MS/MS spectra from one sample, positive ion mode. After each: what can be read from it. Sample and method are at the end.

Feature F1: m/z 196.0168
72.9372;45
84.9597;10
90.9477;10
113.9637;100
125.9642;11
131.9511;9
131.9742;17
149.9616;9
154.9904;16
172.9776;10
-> Reads as inorganic or metal-containing ion. Eluted at 6.1 min.

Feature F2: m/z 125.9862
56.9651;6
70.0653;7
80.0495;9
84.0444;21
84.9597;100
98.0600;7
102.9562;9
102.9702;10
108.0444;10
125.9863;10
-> Probably not a sample metabolite as such: calcium adduct ion, CaC3H4NO2+. Eluted at 5.9 min.

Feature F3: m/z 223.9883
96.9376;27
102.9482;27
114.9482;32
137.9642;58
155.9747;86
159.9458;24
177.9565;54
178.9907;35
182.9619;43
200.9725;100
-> Reads as inorganic or metal-containing ion. Eluted at 5.8 min.

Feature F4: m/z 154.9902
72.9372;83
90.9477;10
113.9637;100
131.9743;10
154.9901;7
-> Reads as inorganic or metal-containing ion. Eluted at 6.0 min.

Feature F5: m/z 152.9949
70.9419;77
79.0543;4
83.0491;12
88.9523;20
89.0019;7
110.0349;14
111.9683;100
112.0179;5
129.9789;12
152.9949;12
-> Reads as inorganic or metal-containing ion. This scan alone may not settle the call. Eluted at 6.1 min.

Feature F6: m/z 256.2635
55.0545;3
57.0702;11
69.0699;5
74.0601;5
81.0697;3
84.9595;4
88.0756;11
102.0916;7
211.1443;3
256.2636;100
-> Tentatively Palmitamide, CCCCCCCCCCCCCCCC(N)=O or a related isomer (C16H33NO, [M+H]+). Eluted at 6.1 min.
Chance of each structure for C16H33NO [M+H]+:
- Palmitamide, CCCCCCCCCCCCCCCC(N)=O 0.30
- none of these 0.70

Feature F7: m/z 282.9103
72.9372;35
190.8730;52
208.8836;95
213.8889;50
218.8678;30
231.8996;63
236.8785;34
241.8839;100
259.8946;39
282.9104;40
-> Reads as inorganic or metal-containing ion. Eluted at 5.9 min.

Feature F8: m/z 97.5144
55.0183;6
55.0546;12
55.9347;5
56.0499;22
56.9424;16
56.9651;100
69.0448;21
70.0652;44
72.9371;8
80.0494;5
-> No formula scored well. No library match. Eluted at 6.1 min.

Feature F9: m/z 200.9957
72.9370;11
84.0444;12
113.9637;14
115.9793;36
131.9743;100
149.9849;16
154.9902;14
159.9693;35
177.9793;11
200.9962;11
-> Reads as inorganic or metal-containing ion. Eluted at 5.9 min.

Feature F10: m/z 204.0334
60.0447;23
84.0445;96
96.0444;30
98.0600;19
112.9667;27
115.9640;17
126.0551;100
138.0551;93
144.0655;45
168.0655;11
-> Small ions: 144.0655 C6H10NO3+, 138.0551 C7H8NO2+, 126.0551 C6H8NO2+, 98.0600 C5H8NO+, 96.0444 C5H6NO+, 84.0445 C4H6NO+, 60.0447 C2H6NO+. Possible markers: 84.0445 (glutamate or glutamine fragment). No formula scored well. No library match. Eluted at 5.8 min.

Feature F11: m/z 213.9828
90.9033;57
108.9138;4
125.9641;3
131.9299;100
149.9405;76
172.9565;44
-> Reads as inorganic or metal-containing ion. Eluted at 6.0 min.

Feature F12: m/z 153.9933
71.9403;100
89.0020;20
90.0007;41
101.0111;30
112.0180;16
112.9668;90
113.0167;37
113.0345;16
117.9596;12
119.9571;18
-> Reads as inorganic or metal-containing ion. This scan alone may not settle the call. Eluted at 5.8 min.

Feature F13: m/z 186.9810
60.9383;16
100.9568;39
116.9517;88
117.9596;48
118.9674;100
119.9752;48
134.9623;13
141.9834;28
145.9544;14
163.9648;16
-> Reads as inorganic or metal-containing ion. Eluted at 5.9 min.

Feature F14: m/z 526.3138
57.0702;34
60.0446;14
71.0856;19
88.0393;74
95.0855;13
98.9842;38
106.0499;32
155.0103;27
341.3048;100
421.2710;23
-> A weak lead: LPS 18:0, C24H48NO9P, [M+H]+. Eluted at 5.8 min.

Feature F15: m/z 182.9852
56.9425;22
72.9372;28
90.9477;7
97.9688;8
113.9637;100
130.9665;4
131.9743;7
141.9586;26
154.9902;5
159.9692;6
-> Reads as inorganic or metal-containing ion. Eluted at 6.0 min.

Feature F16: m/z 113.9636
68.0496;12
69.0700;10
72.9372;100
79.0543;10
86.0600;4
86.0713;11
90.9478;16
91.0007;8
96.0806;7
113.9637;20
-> Probably not a sample metabolite as such: iron adduct ion, FeC2H4NO+. Eluted at 6.0 min.

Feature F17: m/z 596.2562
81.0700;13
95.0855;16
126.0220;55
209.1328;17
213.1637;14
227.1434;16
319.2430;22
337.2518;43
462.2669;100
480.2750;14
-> Ion formula probably C26H46NO10S2+. Eluted at 5.8 min.

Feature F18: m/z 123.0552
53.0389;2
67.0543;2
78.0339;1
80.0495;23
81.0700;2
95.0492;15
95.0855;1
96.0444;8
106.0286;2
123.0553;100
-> Mass differences fit HCN to 96.0444, HNCO to 80.0495. Tentatively Nicotinamide, NC(=O)c1cccnc1 or a related isomer (C6H6N2O, [M+H]+). Eluted at 5.7 min.
Chance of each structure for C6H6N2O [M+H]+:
- Nicotinamide, NC(=O)c1cccnc1 0.44
- none of these 0.56

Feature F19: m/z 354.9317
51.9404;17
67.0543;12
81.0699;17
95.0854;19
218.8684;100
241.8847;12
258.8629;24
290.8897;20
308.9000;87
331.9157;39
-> Reads as inorganic or metal-containing ion. Eluted at 5.8 min.

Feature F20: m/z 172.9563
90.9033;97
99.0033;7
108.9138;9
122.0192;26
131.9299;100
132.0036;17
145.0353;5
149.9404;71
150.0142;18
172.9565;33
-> Reads as inorganic or metal-containing ion. Eluted at 6.1 min.

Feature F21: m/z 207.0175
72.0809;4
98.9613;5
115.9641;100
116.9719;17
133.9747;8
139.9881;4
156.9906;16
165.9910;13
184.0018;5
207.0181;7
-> Reads as inorganic or metal-containing ion. Eluted at 5.7 min.

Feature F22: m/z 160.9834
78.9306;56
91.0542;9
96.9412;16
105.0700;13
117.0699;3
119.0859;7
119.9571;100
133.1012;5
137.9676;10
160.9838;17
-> Reads as inorganic or metal-containing ion. Eluted at 5.8 min.

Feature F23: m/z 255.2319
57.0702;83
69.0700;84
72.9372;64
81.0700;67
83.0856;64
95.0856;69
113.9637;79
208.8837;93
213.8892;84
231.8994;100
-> The ion is C16H31O2+. Eluted at 5.9 min.

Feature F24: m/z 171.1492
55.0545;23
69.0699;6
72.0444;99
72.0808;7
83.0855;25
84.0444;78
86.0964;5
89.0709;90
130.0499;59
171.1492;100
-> Ion formula probably C9H19N2O+. Eluted at 5.8 min.

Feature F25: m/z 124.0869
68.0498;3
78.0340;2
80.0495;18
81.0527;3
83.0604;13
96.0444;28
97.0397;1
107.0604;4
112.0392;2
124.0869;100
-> Mass differences fit NH3 to 107.0604. The ion is C6H10N3+. Eluted at 5.7 min.

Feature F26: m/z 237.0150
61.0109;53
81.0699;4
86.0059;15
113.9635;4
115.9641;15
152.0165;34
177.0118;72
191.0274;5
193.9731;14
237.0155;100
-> Tentatively 2-(4,5-dihydro-1,3-thiazol-2-yl)-1,3-benzothiazol-6-ol, Oc1ccc2nc(C3=NCCS3)sc2c1 (C10H8N2OS2, [M+H]+). Class: Benzothiazoles. Eluted at 6.0 min.
Chance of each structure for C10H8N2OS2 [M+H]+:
- 2-(4,5-dihydro-1,3-thiazol-2-yl)-1,3-benzothiazol-6-ol, Oc1ccc2nc(C3=NCCS3)sc2c1 0.52
- none of these 0.48

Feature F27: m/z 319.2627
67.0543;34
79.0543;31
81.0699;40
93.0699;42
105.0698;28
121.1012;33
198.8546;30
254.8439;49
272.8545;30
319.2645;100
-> The ion is C21H35O2+. Eluted at 6.0 min.

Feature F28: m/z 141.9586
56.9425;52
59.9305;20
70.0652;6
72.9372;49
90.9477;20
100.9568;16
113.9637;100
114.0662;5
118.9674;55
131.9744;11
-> Reads as inorganic or metal-containing ion. Eluted at 6.0 min.

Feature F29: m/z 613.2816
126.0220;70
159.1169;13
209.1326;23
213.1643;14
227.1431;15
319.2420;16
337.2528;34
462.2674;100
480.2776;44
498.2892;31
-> The ion is C26H49N2O10S2+. Eluted at 5.9 min.

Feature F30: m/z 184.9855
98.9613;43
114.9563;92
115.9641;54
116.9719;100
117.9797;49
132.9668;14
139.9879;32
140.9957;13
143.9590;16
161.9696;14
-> Reads as inorganic or metal-containing ion. Eluted at 5.8 min.

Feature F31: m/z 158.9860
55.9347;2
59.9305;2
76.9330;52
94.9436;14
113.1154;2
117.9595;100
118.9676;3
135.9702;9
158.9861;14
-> Reads as inorganic or metal-containing ion. Eluted at 5.9 min.

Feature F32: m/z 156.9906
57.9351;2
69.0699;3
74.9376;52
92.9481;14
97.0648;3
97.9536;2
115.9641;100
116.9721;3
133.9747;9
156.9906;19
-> Reads as inorganic or metal-containing ion. Eluted at 5.7 min.

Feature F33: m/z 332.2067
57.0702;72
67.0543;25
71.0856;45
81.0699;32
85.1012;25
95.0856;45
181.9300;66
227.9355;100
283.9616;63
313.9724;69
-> Small ions: 95.0856 C7H11+, 85.1012 C6H13+, 81.0699 C6H9+, 71.0856 C5H11+, 67.0543 C5H7+, 57.0702 C4H9+. No formula scored well. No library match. Eluted at 6.0 min.

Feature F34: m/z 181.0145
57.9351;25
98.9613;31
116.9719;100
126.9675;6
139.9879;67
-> Reads as inorganic or metal-containing ion. Eluted at 5.8 min.

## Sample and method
Source: Mus musculus
Acquired on: Q Exactive
Study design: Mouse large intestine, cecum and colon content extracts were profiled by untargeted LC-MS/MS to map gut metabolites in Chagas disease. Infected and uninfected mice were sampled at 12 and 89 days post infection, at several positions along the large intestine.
Sample: health: healthy; setting: 2.5 cm from anus; time: 89 days post infection; treatment: uninfected control; method: reverse phase C8, positive ESI, Q Exactive Plus, ddMS2; material: large intestine tissue
Study: Mice GIMap Large-Intestine Positive
